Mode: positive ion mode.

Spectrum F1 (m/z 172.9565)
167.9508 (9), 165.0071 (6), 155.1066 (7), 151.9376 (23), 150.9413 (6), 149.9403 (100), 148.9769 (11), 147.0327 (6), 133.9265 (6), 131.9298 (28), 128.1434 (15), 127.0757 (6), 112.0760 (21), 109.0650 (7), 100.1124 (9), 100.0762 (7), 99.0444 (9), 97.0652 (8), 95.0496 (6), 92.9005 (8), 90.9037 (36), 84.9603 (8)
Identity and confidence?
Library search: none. No formula scored well. Observed at 35 s.

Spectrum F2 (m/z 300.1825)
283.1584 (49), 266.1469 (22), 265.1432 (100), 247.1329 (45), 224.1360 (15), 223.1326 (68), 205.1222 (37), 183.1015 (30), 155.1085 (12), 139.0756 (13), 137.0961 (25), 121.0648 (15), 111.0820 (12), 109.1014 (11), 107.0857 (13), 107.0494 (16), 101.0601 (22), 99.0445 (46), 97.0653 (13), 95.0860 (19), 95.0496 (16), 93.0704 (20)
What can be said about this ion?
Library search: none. No formula scored well. Small ions: 137.0961 C9H13O+, 121.0648 C8H9O+, 109.1014 C8H13+, 107.0857 C8H11+, 107.0494 C7H7O+, 101.0601 C5H9O2+, 99.0445 C5H7O2+, 97.0653 C6H9O+, 95.0860 C7H11+, 95.0496 C6H7O+, 93.0704 C7H9+. Observed at 185 s.

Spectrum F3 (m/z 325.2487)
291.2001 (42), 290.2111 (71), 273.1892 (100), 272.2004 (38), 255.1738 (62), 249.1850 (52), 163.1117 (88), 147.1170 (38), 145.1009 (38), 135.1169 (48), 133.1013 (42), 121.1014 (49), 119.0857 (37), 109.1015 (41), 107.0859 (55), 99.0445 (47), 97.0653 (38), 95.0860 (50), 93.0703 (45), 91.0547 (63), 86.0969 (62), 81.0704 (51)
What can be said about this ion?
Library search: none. No formula scored well. Mass differences fit H2O + NH3 to 290.2111. Small ions: 163.1117 C11H15O+, 147.1170 C11H15+, 145.1009 C11H13+, 135.1169 C10H15+, 133.1013 C10H13+, 121.1014 C9H13+, 119.0857 C9H11+, 109.1015 C8H13+, 107.0859 C8H11+, 99.0445 C5H7O2+, 97.0653 C6H9O+, 95.0860 C7H11+, 93.0703 C7H9+, 91.0547 C7H7+, 86.0969 C5H12N+, 81.0704 C6H9+. Commonly read as 91.0547 (benzyl or tropylium), 86.0969 (leucine or isoleucine immonium), though other structures fit. Observed at 214 s.

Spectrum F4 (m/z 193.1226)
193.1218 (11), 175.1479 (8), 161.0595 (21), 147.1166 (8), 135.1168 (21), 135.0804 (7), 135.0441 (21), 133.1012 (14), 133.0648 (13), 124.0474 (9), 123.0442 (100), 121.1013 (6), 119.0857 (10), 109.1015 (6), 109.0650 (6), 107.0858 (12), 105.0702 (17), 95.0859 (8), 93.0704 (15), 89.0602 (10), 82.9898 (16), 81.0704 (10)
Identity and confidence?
Ion C12H17O2+, likely [M+H]+ of C12H16O2; structure open. Observed at 252 s.
Annotated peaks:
- 81.0704 C6H9+
- 93.0704 C7H9+
- 95.0859 C7H11+
- 105.0702 C8H9+
- 107.0858 C8H11+
- 109.0650 C7H9O+
- 109.1015 C8H13+
- 119.0857 C9H11+
- 121.1013 C9H13+
- 123.0442 C7H7O2+
- 133.0648 C9H9O+
- 133.1012 C10H13+
- 135.0441 C8H7O2+
- 135.0804 C9H11O+
- 135.1168 C10H15+
- 147.1166 C11H15+
- 193.1218 C12H17O2+ (precursor)

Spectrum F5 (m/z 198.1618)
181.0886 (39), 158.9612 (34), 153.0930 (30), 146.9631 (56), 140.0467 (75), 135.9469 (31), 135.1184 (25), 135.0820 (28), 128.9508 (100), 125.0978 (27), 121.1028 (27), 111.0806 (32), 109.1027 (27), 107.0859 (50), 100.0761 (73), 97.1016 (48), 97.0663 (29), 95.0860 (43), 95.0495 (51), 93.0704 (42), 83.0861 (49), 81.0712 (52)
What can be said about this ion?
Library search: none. No formula scored well. Small ions: 111.0806 C7H11O+, 107.0859 C8H11+, 100.0761 C5H10NO+, 97.1016 C7H13+, 95.0860 C7H11+, 95.0495 C6H7O+, 93.0704 C7H9+, 83.0861 C6H11+. Observed at 268 s.

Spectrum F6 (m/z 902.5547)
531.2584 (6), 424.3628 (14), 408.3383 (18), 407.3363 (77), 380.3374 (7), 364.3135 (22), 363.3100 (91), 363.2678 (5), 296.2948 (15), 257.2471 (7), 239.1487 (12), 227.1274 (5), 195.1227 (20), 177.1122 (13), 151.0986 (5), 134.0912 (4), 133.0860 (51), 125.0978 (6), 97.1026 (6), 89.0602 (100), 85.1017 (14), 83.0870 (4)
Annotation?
Ion C40H88NO16S2+, likely [2M+NH4]+ of C20H42O8S; structure open. This ion alone may not settle the call. Observed at 319 s.
Annotated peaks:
- 85.1017 C6H13+
- 89.0602 C4H9O2+
- 133.0860 C6H13O3+
- 177.1122 C8H17O4+
- 195.1227 C8H19O5+
- 227.1274 C12H19O4+
- 239.1487 C10H23O6+
- 257.2471 C16H33O2+
- 296.2948 C19H38NO+
- 363.2678 C26H35O+
- 424.3628 C26H50NOS+

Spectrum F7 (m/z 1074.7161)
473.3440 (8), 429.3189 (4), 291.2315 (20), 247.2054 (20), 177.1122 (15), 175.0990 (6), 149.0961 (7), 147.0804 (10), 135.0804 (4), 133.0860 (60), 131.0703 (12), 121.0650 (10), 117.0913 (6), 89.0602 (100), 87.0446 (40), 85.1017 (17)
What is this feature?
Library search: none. No formula scored well. Small ions: 149.0961 C10H13O+, 133.0860 C6H13O3+, 131.0703 C6H11O3+, 121.0650 C8H9O+, 117.0913 C6H13O2+, 89.0602 C4H9O2+, 87.0446 C4H7O2+, 85.1017 C6H13+. Commonly read as 133.0860 (polyethylene glycol unit), 89.0602 (polyethylene glycol unit), though other structures fit. Observed at 320 s.

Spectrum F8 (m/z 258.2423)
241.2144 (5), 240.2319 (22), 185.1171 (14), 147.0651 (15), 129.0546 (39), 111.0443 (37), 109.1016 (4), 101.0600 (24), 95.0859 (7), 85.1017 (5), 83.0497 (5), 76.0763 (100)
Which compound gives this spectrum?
Ion C15H32NO2+, likely [M+H]+ of C15H31NO2; structure open. Class: Fatty Acyls. Observed at 322 s.
Ranked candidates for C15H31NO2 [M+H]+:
- 30% Lauric isopropanolamide, CCCCCCCCCCCC(=O)NCC(C)O
- 70% none of these
Annotated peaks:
- 76.0763 C3H10NO+
- 83.0497 C5H7O+
- 85.1017 C6H13+
- 95.0859 C7H11+
- 101.0600 C5H9O2+
- 109.1016 C8H13+
- 240.2319 C15H30NO+

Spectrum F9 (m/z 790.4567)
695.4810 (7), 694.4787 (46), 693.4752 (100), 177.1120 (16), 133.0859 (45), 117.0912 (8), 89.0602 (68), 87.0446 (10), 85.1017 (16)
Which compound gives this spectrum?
Ion formula probably C34H73NNaO15S+. This ion alone may not settle the call. Observed at 328 s.
Annotated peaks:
- 85.1017 C6H13+
- 87.0446 C4H7O2+
- 89.0602 C4H9O2+
- 117.0912 C6H13O2+
- 133.0859 C6H13O3+
- 177.1120 C8H17O4+
- 693.4752 C34H70NaO12+

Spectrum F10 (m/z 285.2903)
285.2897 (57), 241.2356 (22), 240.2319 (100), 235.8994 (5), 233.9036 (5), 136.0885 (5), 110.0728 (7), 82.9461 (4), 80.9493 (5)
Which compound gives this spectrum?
Tentatively N-[3-(Dimethylamino)propyl]dodecanamide, CCCCCCCCCCCC(=O)NCCCN(C)C or a related isomer (C17H36N2O, [M+H]+). Observed at 437 s.
Ranked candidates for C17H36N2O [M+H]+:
- 65% N-[3-(Dimethylamino)propyl]dodecanamide, CCCCCCCCCCCC(=O)NCCCN(C)C
- 35% none of these
Annotated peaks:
- 240.2319 C15H30NO+
- 285.2897 C17H37N2O+ (precursor)

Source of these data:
Listed for the study as a whole: Homo sapiens, environmental samples
MS platform: Orbitrap (Q-Exactive)
Preparation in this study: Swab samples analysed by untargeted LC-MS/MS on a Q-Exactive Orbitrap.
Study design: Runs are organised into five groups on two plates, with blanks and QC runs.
Material: swab
